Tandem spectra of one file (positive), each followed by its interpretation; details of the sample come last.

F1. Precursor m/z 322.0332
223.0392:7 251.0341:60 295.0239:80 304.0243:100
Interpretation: Neutral losses: H2O to 304.0243, HCN to 295.0239. Candidate ion formulas, none certain: C9H12N3O8S+ 0.67. The first would be C9H11N3O8S as [M+H]+. Assuming C9H12N3O8S+: peaks explained: 304.0243 C9H10N3O7S+, 295.0239 C8H11N2O8S+, 251.0341 C7H11N2O6S+, 223.0392 C6H11N2O5S+. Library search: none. Retention time: 719 s.

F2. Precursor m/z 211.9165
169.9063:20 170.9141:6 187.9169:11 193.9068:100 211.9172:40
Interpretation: Likely inorganic or metal-containing ion. Retention time: 726 s.

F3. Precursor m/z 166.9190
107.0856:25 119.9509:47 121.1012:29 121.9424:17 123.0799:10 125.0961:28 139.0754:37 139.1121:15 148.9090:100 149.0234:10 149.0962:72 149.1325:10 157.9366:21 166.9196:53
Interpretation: Neutral losses: H2O to 148.9090. No formula scored well. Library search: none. Retention time: 751 s.

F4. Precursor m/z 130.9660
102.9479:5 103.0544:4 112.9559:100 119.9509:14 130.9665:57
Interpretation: Likely metal adduct ion. Retention time: 754 s.

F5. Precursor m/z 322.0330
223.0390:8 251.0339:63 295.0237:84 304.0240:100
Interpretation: Neutral losses: H2O to 304.0240, HCN to 295.0237. Candidate ion formulas, none certain: C9H12N3O8S+ 0.60. The first would be C9H11N3O8S as [M+H]+. Assuming C9H12N3O8S+: assigned ions: 304.0240 C9H10N3O7S+, 295.0237 C8H11N2O8S+, 251.0339 C7H11N2O6S+, 223.0390 C6H11N2O5S+. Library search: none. Retention time: 782 s.

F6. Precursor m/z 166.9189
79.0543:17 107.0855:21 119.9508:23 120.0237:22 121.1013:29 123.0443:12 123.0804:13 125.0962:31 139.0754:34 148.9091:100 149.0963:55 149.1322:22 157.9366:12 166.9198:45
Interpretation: Neutral losses: H2O to 148.9091. No formula scored well. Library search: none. Retention time: 836 s.

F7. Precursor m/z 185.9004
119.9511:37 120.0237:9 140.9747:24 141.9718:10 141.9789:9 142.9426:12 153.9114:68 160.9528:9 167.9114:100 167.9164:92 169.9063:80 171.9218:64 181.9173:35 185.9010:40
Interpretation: Likely inorganic or metal-containing ion. Retention time: 837 s.

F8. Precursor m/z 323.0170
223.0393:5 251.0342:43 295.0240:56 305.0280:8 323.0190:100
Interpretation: Neutral losses: CO to 295.0240. Candidate ion formulas, none certain: C9H11N2O9S+ 0.19; C11H8N4O6P+ 0.11. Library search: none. Retention time: 841 s.

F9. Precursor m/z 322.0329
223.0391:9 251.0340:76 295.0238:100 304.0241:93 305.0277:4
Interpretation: Neutral losses: H2O to 304.0241, HCN to 295.0238. Candidate ion formulas, none certain: C9H12N3O8S+ 0.58. The first would be C9H11N3O8S as [M+H]+. Assuming C9H12N3O8S+: main product ions: 304.0241 C9H10N3O7S+, 295.0238 C8H11N2O8S+, 251.0340 C7H11N2O6S+, 223.0391 C6H11N2O5S+. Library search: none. Retention time: 844 s.

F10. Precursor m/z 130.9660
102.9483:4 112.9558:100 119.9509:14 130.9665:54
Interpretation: Likely metal adduct ion. Retention time: 852 s.

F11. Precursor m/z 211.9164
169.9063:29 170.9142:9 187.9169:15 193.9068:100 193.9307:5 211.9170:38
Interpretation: Likely inorganic or metal-containing ion. Retention time: 853 s.

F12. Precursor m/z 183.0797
105.0335:100[C7H5O+ (loss of C6H6)] 137.9642:15 138.9720:10 164.9039:11
Interpretation: Tentatively Benzophenone, O=C(c1ccccc1)c1ccccc1 or a related isomer (C13H10O, [M+H]+). Retention time: 863 s.
Chance of each structure for C13H10O [M+H]+: Benzophenone, O=C(c1ccccc1)c1ccccc1: 0.39; 1-phenylhepta-2,4-diyn-1-one, CCC#CC#CC(=O)c1ccccc1: 0.06; other: 0.55

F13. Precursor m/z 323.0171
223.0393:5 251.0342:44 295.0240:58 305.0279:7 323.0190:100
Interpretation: Neutral losses: CO to 295.0240. Candidate ion formulas, none certain: C9H11N2O9S+ 0.24; C11H8N4O6P+ 0.11. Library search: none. Retention time: 904 s.

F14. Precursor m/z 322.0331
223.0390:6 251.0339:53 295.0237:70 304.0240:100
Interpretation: Neutral losses: H2O to 304.0240, HCN to 295.0237. Candidate ion formulas, none certain: C9H12N3O8S+ 0.64. The first would be C9H11N3O8S as [M+H]+. Assuming C9H12N3O8S+: fragments: 304.0240 C9H10N3O7S+, 295.0237 C8H11N2O8S+, 251.0339 C7H11N2O6S+, 223.0390 C6H11N2O5S+. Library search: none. Retention time: 907 s.

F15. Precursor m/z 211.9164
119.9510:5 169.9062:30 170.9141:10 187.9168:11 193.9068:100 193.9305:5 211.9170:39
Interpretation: Likely inorganic or metal-containing ion. Retention time: 914 s.

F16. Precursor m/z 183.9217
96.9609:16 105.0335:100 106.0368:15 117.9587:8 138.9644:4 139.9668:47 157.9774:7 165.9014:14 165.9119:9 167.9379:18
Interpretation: Likely inorganic or metal-containing ion. Retention time: 917 s.

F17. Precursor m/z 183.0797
105.0335:100[C7H5O+ (loss of C6H6)] 137.9642:14 138.9721:10 164.9040:11
Interpretation: Tentatively Benzophenone, O=C(c1ccccc1)c1ccccc1 or a related isomer (C13H10O, [M+H]+). Likely class: Benzene and substituted derivatives. Retention time: 926 s.
Chance of each structure for C13H10O [M+H]+: Benzophenone, O=C(c1ccccc1)c1ccccc1: 0.39; 1-phenylhepta-2,4-diyn-1-one, CCC#CC#CC(=O)c1ccccc1: 0.06; other: 0.55

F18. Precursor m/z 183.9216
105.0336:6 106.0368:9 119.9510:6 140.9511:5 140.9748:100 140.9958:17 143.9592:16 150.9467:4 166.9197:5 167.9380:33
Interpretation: Likely inorganic or metal-containing ion. Retention time: 951 s.

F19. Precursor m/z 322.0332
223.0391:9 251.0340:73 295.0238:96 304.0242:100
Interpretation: Neutral losses: H2O to 304.0242, HCN to 295.0238. Candidate ion formulas, none certain: C9H12N3O8S+ 0.68. The first would be C9H11N3O8S as [M+H]+. Assuming C9H12N3O8S+: fragment formulas: 304.0242 C9H10N3O7S+, 295.0238 C8H11N2O8S+, 251.0340 C7H11N2O6S+, 223.0391 C6H11N2O5S+. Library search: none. Retention time: 970 s.

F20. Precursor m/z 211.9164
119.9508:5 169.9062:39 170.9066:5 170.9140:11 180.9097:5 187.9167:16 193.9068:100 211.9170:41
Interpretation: Likely inorganic or metal-containing ion. Retention time: 977 s.

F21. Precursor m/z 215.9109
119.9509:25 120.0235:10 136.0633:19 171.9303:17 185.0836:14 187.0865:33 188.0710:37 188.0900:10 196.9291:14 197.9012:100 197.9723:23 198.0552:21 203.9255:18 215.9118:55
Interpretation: Likely inorganic or metal-containing ion. This scan alone may not settle the call. Retention time: 991 s.

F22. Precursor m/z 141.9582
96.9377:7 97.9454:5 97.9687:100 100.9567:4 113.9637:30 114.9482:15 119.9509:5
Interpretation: Likely inorganic or metal-containing ion. Retention time: 1012 s.

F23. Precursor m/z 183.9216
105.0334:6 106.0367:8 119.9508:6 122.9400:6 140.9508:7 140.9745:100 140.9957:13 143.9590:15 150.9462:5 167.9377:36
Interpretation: Likely inorganic or metal-containing ion. Retention time: 1013 s.

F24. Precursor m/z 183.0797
105.0335:100[C7H5O+ (loss of C6H6)] 137.9642:15 138.9721:10 164.9040:11
Interpretation: Tentatively Benzophenone, O=C(c1ccccc1)c1ccccc1 or a related isomer (C13H10O, [M+H]+). Likely class: Benzene and substituted derivatives. Retention time: 1024 s.
Chance of each structure for C13H10O [M+H]+: Benzophenone, O=C(c1ccccc1)c1ccccc1: 0.39; 1-phenylhepta-2,4-diyn-1-one, CCC#CC#CC(=O)c1ccccc1: 0.06; other: 0.55

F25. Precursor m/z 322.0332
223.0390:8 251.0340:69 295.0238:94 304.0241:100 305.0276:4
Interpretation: Neutral losses: H2O to 304.0241, HCN to 295.0238. Candidate ion formulas, none certain: C9H12N3O8S+ 0.67. The first would be C9H11N3O8S as [M+H]+. Assuming C9H12N3O8S+: main product ions: 304.0241 C9H10N3O7S+, 295.0238 C8H11N2O8S+, 251.0340 C7H11N2O6S+, 223.0390 C6H11N2O5S+. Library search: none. Retention time: 1032 s.

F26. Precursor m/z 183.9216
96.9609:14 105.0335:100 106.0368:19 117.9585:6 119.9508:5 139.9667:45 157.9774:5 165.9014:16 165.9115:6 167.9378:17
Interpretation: Likely inorganic or metal-containing ion. Retention time: 1043 s.

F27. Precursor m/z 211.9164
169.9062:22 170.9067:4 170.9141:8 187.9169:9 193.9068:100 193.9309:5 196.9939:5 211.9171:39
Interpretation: Likely inorganic or metal-containing ion. Retention time: 1049 s.

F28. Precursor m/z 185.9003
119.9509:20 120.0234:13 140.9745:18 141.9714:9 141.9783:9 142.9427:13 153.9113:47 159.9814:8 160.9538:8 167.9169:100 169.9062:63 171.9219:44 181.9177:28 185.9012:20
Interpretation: Likely inorganic or metal-containing ion. Retention time: 1064 s.

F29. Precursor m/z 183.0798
105.0335:100[C7H5O+ (loss of C6H6)] 137.9642:16 138.9720:10 164.9040:10
Interpretation: Tentatively Benzophenone, O=C(c1ccccc1)c1ccccc1 or a related isomer (C13H10O, [M+H]+). Likely class: Benzene and substituted derivatives. Retention time: 1083 s.
Chance of each structure for C13H10O [M+H]+: Benzophenone, O=C(c1ccccc1)c1ccccc1: 0.39; 1-phenylhepta-2,4-diyn-1-one, CCC#CC#CC(=O)c1ccccc1: 0.06; other: 0.55

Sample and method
Source given for the study: environmental samples
MS platform: LTQ Orbitrap Velos Pro
Preparation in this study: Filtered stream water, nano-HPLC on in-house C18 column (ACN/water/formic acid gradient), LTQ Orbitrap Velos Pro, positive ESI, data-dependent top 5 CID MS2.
Setting: Laurel stream
Treatment: DBNPA biocide
Health: hydraulic fracturing impacted
Material: stream water
Microcosm type: biotic
Time: day 21
Data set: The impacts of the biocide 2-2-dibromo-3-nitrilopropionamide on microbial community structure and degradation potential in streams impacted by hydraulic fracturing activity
